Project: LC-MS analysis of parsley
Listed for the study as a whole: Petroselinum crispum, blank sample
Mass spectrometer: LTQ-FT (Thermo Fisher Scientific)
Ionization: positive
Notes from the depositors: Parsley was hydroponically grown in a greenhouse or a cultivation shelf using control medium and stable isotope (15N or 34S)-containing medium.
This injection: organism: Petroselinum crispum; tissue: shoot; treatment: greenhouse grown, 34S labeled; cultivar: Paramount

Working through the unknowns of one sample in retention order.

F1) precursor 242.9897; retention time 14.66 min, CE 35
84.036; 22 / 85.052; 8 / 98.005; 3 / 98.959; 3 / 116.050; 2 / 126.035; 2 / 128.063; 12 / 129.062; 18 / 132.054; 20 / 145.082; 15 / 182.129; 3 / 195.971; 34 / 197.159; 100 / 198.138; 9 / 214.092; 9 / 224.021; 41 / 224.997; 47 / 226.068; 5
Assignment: Tentative composition C7H8KO7+. This ion alone may not settle the call. Some main peaks are unassigned, so the spectrum may be mixed.

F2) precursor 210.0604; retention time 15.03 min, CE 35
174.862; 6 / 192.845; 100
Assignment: Composition C6H12NO7+; not identified further. A better scan would help confirm this. Some main peaks are unassigned, so the spectrum may be mixed.

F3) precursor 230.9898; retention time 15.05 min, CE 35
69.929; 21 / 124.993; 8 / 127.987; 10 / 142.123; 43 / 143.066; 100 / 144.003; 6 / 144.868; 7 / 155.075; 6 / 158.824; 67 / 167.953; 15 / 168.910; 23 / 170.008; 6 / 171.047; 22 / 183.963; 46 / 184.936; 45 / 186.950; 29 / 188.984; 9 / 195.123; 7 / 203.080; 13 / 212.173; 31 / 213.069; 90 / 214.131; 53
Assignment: Tentative composition C6H8KO7+. This ion alone may not settle the call. Some main peaks are unassigned, so the spectrum may be mixed.
